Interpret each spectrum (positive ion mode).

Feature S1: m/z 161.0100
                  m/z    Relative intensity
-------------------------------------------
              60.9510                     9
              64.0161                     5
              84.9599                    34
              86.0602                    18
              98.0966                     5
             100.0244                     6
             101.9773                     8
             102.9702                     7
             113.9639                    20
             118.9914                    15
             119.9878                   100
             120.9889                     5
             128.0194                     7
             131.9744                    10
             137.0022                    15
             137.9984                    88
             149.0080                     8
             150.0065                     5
No formula scored well. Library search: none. RT = 0.4 min

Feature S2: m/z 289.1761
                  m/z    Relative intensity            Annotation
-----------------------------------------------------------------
              59.9434                     4
              60.0812                    44             C3H10N+
              82.9448                     5
              84.9601                    10
              90.9770                    22
              98.0438                     5
             110.0396                     5
             128.0344                   100            C5H6NO3+
             143.1185                    10           C7H15N2O+
             237.9100                     9
Tentative composition C13H25N2O5+. RT = 0.7 min

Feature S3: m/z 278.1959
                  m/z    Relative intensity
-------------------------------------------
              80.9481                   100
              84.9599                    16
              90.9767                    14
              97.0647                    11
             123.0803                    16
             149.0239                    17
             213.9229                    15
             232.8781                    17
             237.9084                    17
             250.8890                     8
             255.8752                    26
Tentative composition C13H28NO5+. This ion alone may not settle the call. Much of the strong signal is not assigned to this ion. RT = 1.5 min

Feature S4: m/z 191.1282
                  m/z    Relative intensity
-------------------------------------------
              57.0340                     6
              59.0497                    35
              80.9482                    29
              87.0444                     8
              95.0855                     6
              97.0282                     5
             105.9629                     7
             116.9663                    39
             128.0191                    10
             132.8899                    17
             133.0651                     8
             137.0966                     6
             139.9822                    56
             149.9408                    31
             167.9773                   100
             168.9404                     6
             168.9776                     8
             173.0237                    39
C9H19O4+; most likely C9H18O4 as [M+H]+. No structure assigned. Much of the strong signal is not assigned to this ion. RT = 1.5 min

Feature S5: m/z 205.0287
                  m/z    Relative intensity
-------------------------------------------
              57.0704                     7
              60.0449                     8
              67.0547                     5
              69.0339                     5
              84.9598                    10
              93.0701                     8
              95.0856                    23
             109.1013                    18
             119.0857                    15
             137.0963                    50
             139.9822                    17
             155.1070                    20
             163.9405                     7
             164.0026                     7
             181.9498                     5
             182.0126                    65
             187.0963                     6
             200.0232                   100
Likely calcium adduct ion: CaC8H9N2O2+. RT = 1.9 min

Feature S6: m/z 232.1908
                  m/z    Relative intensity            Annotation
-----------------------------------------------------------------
              56.9654                    32
              57.0704                    41               C4H9+
              67.0547                    29               C5H7+
              81.0701                    84               C6H9+
              85.0650                    36              C5H9O+
              95.0858                    74              C7H11+
             109.0649                    35              C7H9O+
             119.0856                    32              C9H11+
             133.1013                    41             C10H13+
             151.1120                    32            C10H15O+
             161.1326                    88             C12H17+
             169.1225                    36           C10H17O2+
             179.1065                    37
             179.1428                    64            C12H19O+
             187.0627                    32
             187.1329                    73           C10H19O3+
             201.0596                   100
             214.1800                    78          C12H24NO2+
Tentative composition C12H26NO3+. RT = 2.0 min

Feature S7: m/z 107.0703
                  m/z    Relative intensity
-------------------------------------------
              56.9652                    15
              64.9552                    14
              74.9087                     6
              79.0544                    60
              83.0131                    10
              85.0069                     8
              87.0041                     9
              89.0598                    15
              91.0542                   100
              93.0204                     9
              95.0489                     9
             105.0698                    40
Tentative composition C4H11O3+. Possibly formed in the source. Much of the strong signal is not assigned to this ion. RT = 2.2 min

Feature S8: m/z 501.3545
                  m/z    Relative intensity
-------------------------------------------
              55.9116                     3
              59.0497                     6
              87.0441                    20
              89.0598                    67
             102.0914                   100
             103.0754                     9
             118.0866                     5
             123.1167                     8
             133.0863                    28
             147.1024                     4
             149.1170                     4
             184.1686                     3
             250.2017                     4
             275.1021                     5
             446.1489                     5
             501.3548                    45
Low-mass fragments fit 133.0863 C6H13O3+, 123.1167 C9H15+, 118.0866 C5H12NO2+, 89.0598 C4H9O2+, 87.0441 C4H7O2+, 59.0497 C3H7O+. Possible markers: 133.0863 (polyethylene glycol unit), 89.0598 (polyethylene glycol unit). Formula candidates: C26H49N2O7+ (score 0.41, explains 89%). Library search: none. RT = 2.4 min

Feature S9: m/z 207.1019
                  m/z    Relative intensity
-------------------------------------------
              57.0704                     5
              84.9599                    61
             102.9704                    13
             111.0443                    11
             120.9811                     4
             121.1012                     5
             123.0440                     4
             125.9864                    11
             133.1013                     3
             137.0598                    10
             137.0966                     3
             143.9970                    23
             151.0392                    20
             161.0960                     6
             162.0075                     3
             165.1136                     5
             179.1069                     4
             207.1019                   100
Likely calcium adduct ion: CaC6H19N2O3+. RT = 2.6 min

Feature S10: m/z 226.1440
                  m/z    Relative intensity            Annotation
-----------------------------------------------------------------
              56.9654                     5
              57.0704                    18               C4H9+
              73.0651                     4              C4H9O+
              81.0701                     8               C6H9+
              84.9598                    14
              93.0699                     4               C7H9+
              95.0856                    10              C7H11+
             107.0856                     8              C8H11+
             109.0647                    10              C7H9O+
             110.0602                    55             C6H8NO+
             121.1015                    10              C9H13+
             123.0806                     4             C8H11O+
             135.1168                     9             C10H15+
             143.9972                     4
             162.0076                    17
             163.1118                     9            C11H15O+
             166.1227                   100           C10H16NO+
             167.1069                     8           C10H15O2+
C12H20NO3+; most likely C12H19NO3 as [M+H]+. No structure assigned. RT = 2.8 min

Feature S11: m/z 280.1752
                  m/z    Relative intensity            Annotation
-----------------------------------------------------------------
              57.0705                     7               C4H9+
              58.0658                     2
              59.0497                     6              C3H7O+
              73.0651                   100              C4H9O+
              81.0700                     3
              99.0442                     8             C5H7O2+
             121.1017                     2
             123.1170                     3
             125.0599                     9             C7H9O2+
             149.0236                     8
             151.0395                    12             C8H7O3+
             163.0757                     5           C10H11O2+
             167.0703                     5            C9H11O3+
             177.0916                     2
             181.1224                     6           C11H17O2+
             205.0856                     3
             207.1022                     2
             223.0961                     3
Tentative composition C12H26NO6+. RT = 2.8 min

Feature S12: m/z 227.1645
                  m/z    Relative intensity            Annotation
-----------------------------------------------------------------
              55.0547                    20               C4H7+
              57.0704                    28               C4H9+
              67.0546                    19               C5H7+
              69.0702                    27               C5H9+
              81.0701                    54               C6H9+
              83.0857                    46              C6H11+
              93.0700                    23               C7H9+
              95.0856                    51              C7H11+
              97.0649                    16              C6H9O+
              97.1013                    33              C7H13+
             107.0856                    36              C8H11+
             111.0806                    16             C7H11O+
             121.1013                    34              C9H13+
             163.1483                    52             C12H19+
             171.1017                    27            C9H15O3+
             173.1327                    17             C13H17+
             180.1748                   100
             181.1783                    26
Ion formula C13H23O3+; adduct and structure open. RT = 3.0 min

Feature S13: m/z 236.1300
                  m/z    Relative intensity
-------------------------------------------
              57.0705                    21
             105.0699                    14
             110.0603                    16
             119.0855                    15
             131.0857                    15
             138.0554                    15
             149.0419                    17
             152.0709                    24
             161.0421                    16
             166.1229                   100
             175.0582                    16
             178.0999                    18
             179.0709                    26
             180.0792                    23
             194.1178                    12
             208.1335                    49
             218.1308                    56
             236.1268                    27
Low-mass fragments fit 152.0709 C8H10NO2+, 138.0554 C7H8NO2+, 131.0857 C10H11+, 119.0855 C9H11+, 110.0603 C6H8NO+, 105.0699 C8H9+, 57.0705 C4H9+. No formula scored well. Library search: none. RT = 3.3 min

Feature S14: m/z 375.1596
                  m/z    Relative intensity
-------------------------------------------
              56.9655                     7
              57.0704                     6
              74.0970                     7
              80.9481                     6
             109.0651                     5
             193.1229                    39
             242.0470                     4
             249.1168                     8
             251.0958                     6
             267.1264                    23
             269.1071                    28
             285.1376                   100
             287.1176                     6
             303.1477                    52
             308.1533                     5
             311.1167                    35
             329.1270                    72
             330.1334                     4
Tentative composition C19H28NaO4S+. This ion alone may not settle the call. Much of the strong signal is not assigned to this ion. RT = 3.4 min

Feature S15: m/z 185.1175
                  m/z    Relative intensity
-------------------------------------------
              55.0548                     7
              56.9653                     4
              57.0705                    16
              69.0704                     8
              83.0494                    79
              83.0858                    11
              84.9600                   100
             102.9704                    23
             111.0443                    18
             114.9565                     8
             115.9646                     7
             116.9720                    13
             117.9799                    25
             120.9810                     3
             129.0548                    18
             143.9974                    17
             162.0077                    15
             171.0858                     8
C10H17O3+; most likely C10H16O3 as [M+H]+. No structure assigned. Much of the strong signal is not assigned to this ion. RT = 3.4 min

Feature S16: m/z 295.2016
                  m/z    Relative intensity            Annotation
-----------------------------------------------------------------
              57.0705                    43               C4H9+
              67.0548                    24               C5H7+
              81.0701                    27               C6H9+
              85.0650                    11              C5H9O+
              93.0702                     9               C7H9+
              95.0855                    12              C7H11+
             102.0916                    13            C5H12NO+
             109.1014                    27              C8H13+
             123.0803                    13             C8H11O+
             123.1170                    31              C9H15+
             143.0946                    11
             166.1231                    29           C10H16NO+
             202.1083                    12
             208.1335                    63          C12H18NO2+
             250.1437                   100          C14H20NO3+
             251.1464                    29
             277.1421                     9
             277.2178                    23
Tentative composition C16H27N2O3+. RT = 3.4 min

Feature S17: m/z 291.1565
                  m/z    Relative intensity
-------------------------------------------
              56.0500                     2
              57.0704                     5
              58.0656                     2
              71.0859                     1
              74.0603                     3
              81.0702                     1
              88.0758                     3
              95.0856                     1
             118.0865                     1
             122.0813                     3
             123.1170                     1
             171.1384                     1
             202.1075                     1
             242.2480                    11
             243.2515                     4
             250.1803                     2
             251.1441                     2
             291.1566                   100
Ion formula C15H24NaO4+; adduct and structure open. This ion alone may not settle the call. RT = 3.5 min

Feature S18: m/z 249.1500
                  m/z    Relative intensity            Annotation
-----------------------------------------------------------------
              57.0705                    10               C4H9+
              80.9481                     9
             119.0859                     5              C9H11+
             124.0870                     5
             149.0576                    10
             161.0423                    11
             161.0600                     9            C10H9O2+
             162.0431                    12
             175.0581                    21
             175.0756                     6           C11H11O2+
             175.1125                     9            C12H15O+
             189.0738                    14
             189.1277                    11            C13H17O+
             207.1386                    18           C13H19O2+
             217.1228                    66           C14H17O2+
             218.1262                     6
             219.1383                     5           C14H19O2+
             249.1502                   100           precursor
C15H21O3+; most likely C15H20O3 as [M+H]+. No structure assigned. A better scan would help confirm this. RT = 3.6 min

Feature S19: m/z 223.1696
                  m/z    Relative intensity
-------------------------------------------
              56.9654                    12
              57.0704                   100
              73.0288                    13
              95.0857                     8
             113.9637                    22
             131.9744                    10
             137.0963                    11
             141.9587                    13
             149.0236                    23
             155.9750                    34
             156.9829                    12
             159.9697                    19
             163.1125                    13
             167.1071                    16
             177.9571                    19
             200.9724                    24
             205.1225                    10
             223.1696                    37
C14H23O2+; most likely C14H22O2 as [M+H]+. No structure assigned. RT = 3.8 min

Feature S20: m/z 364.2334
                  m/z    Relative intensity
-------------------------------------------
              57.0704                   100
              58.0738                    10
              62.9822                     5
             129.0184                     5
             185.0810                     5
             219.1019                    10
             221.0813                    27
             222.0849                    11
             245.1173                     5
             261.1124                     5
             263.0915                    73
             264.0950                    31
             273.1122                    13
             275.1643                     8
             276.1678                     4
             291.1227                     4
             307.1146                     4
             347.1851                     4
Tentative composition C17H34NO7+. A better scan would help confirm this. Much of the strong signal is not assigned to this ion. RT = 3.9 min

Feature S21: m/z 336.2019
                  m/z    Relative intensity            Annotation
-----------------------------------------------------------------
              57.0704                    77               C4H9+
             129.0184                    99             C5H5O4+
             143.0340                    39             C6H7O4+
             159.1174                     5             C12H15+
             175.0757                    16           C11H11O2+
             179.0703                    16           C10H11O3+
             185.0811                   100
             204.1146                     7
             217.1068                    19           C10H17O5+
             217.1234                    17           C14H17O2+
             221.1168                     7           C13H17O3+
             222.1260                     7
             231.1376                     5
             259.1315                     7
             261.1127                    16
             277.1447                     6
             319.1542                    32
             319.1888                     6
Tentative composition C15H30NO7+. RT = 4.0 min

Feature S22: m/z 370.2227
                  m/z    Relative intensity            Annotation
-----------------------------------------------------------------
              57.0704                    69               C4H9+
              59.0610                    36
              69.0704                    10               C5H9+
              80.9483                    14
              88.0758                    10            C4H10NO+
              97.0651                    36              C6H9O+
             101.0710                   100
             102.0749                     8
             107.0857                     8              C8H11+
             109.1014                    25              C8H13+
             123.1169                    10              C9H15+
             124.0872                     8
             149.0961                     8            C10H13O+
             149.1336                     7             C11H17+
             177.0912                    25           C11H13O2+
             205.0872                     8
             207.1021                     8           C12H15O3+
             219.1025                     8
Tentative composition C19H32NO6+. This ion alone may not settle the call. RT = 4.1 min

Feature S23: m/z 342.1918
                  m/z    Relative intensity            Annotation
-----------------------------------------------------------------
              57.0704                    29               C4H9+
              69.0703                    11               C5H9+
              74.0969                    12
             165.0914                    10           C10H13O2+
             207.1022                    19           C12H15O3+
             221.1540                   100           C14H21O2+
             222.1577                     8
             229.0861                    33           C14H13O3+
             230.0897                     9
             263.1643                    19           C16H23O3+
             265.1807                    18           C16H25O3+
             269.1176                     8
             279.1959                     9
             281.1755                    18           C16H25O4+
             285.1488                    20
             309.2085                    78
             325.1647                    53           C17H25O6+
             327.2182                    15
Tentative composition C17H28NO6+. RT = 4.1 min

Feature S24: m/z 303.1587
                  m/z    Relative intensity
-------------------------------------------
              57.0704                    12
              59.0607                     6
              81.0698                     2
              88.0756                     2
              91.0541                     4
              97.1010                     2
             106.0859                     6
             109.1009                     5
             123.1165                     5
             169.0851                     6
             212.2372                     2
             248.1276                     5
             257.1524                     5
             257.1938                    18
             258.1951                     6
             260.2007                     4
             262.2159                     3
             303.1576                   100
Tentative composition C18H23O4+. RT = 4.1 min

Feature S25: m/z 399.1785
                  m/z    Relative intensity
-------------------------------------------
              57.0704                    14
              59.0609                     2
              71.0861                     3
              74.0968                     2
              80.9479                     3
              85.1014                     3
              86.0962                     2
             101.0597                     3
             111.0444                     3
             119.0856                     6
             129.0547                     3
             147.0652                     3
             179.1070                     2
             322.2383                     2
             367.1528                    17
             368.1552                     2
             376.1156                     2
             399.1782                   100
Losses from the precursor: CH4O to 367.1528. Low-mass fragments fit 119.0856 C9H11+, 111.0444 C6H7O2+, 86.0962 C5H12N+, 85.1014 C6H13+, 74.0968 C4H12N+, 71.0861 C5H11+, 59.0609 C2H7N2+, 57.0704 C4H9+. Formula candidates: C19H23N6O4+ (score 0.12, explains 83%). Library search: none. RT = 4.2 min

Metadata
Source given for the study: environmental samples
Acquired on: Q Exactive
Preparation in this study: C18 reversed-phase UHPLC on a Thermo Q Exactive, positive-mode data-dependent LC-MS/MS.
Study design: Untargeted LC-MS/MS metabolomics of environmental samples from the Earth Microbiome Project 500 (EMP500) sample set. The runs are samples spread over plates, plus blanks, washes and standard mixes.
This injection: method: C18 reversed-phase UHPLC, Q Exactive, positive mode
Study: EMP 500 Metabolomics
Repository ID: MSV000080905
